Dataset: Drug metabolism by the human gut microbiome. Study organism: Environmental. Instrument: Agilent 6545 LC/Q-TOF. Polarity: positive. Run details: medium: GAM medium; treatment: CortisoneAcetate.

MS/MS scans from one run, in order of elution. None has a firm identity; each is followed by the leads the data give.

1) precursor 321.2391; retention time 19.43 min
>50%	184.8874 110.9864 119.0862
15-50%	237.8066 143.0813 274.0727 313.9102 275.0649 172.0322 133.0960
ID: Composition C18H34NaO3+; not identified further. Another ion of the same compound would help confirm this. Much of the strong signal is not assigned to this ion.

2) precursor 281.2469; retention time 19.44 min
>50%	105.0689 [C8H9+]
15-50%	107.0847 [C8H11+] 119.0843 [C9H11+] 109.1002 [C8H13+] 133.1020 132.0912 111.0781 109.0646 [C7H9O+]
<15%	135.1139 121.1017 [C9H13+]
ID: Ion C18H33O2+, likely [M+H]+ of C18H32O2; structure open.

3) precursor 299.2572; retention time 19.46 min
>50%	105.0690 [C8H9+] 109.1007 [C8H13+] 107.0846 [C8H11+]
15-50%	119.0842 [C9H11+] 121.0985
<15%	159.1140 213.0263 212.1042 172.0737 123.1158 [C9H15+]
ID: Ion C18H35O3+, likely [M+H]+ of C18H34O3; structure open.

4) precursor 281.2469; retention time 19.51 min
>50%	105.0688 [C8H9+] 109.1000 [C8H13+]
15-50%	119.0832 123.1149 107.0835 121.1004 [C9H13+]
<15%	133.1016 [C10H13+] 123.0763 179.0004 187.1421
ID: Ion formula probably C18H33O2+. This scan alone may not settle the call.

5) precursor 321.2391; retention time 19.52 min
>50%	107.0852 [C8H11+] 111.0406 [C4H8NaO2+] 248.9912 171.0536
15-50%	105.0683 [C8H9+] 154.0790 111.0545 289.9532
<15%	149.0809 255.8168
ID: Ion C18H34NaO3+, likely [M+Na]+ of C18H34O3; structure open. Another ion of the same compound would help confirm this.

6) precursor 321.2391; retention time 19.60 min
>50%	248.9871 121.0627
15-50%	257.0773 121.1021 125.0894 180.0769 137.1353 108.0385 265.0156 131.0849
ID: Composition C18H34NaO3+; not identified further. Another ion of the same compound would help confirm this. Much of the strong signal is not assigned to this ion.

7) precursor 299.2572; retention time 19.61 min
>50%	109.1000 [C8H13+]
15-50%	119.0828 105.0695 [C8H9+] 131.0843 [C10H11+] 133.1005 [C10H13+] 121.1011 [C9H13+] 197.0456 107.0848 [C8H11+] 250.9844 207.0231
ID: Ion C18H35O3+, likely [M+H]+ of C18H34O3; structure open.

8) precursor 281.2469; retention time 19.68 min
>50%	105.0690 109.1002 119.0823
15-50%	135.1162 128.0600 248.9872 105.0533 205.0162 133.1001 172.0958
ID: Ion C18H33O2+, likely [M+H]+ of C18H32O2; structure open. Much of the strong signal is not assigned to this ion.

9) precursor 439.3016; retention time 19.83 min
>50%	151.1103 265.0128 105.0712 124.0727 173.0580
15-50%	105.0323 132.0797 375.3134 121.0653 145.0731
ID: Small ions: 132.0797 C9H10N+, 121.0653 C8H9O+.

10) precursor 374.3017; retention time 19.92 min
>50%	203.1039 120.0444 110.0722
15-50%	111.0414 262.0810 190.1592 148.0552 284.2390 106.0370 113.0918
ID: Ion formula probably C22H41NNaO2+. Another ion of the same compound would help confirm this.

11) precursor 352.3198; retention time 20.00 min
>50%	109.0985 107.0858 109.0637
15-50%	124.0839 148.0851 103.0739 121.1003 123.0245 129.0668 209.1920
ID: Small ions: 121.1003 C9H13+, 107.0858 C8H11+.

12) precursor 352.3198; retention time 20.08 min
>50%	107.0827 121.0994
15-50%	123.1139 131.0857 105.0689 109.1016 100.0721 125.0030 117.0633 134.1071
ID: Ion formula probably C22H42NO2+. Much of the strong signal is not assigned to this ion.

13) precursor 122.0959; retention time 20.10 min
>50%	106.0652 [C7H8N+ (CH4 lost)] 120.0793 107.0723 [C7H9N+•]
<15%	122.0995 117.0555 105.0675
ID: [M+H]+ of C8H11N; a weak lead is N,N-Dimethylaniline, CN(C)c1ccccc1 or something close to it. Class: Pyridines and derivatives.
Ranked candidates for C8H11N [M+H]+: N,N-Dimethylaniline, CN(C)c1ccccc1, p=0.29; 2,4,6-Trimethylpyridine, Cc1cc(C)nc(C)c1, p=0.05; none of these, p=0.66

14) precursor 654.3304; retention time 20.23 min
>50%	581.2421 [C29H43O8P2+ (C4H11N lost)]
15-50%	525.1789 [C25H35O8P2+] 393.0850 [C15H23O8P2+] 337.0228
<15%	637.3030 [C33H51O8P2+ (NH3 lost)] 469.1161 [C21H27O8P2+] 147.1160 [C11H15+]
ID: [M+NH4]+ of C33H50O8P2, probably CC(C)(C)c1ccc(OP2(=O)OCC3(CO2)COP(=O)(Oc2ccc(C(C)(C)C)cc2C(C)(C)C)OC3)c(C(C)(C)C)c1. Class: Organic phosphoric acids and derivatives.
Ranked candidates for C33H50O8P2 [M+NH4]+: CC(C)(C)c1ccc(OP2(=O)OCC3(CO2)COP(=O)(Oc2ccc(C(C)(C)C)cc2C(C)(C)C)OC3)c(C(C)(C)C)c1, p=0.72; none of these, p=0.28

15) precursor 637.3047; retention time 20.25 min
>50%	337.0226 525.1780 [C25H35O8P2+] 393.0851 [C15H23O8P2+] 581.2413 [C29H43O8P2+ (C4H8 lost)]
15-50%	469.1155 [C21H27O8P2+] 147.1160 [C11H15+] 239.0456 [C11H12O4P+]
<15%	295.1075 141.0690 [C11H9+] 133.0999 [C10H13+]
ID: Ion formula probably C33H51O8P2+.
Ranked candidates for C33H50O8P2 [M+H]+: CC(C)(C)c1ccc(OP2(=O)OCC3(CO2)COP(=O)(Oc2ccc(C(C)(C)C)cc2C(C)(C)C)OC3)c(C(C)(C)C)c1, p=0.47; none of these, p=0.53
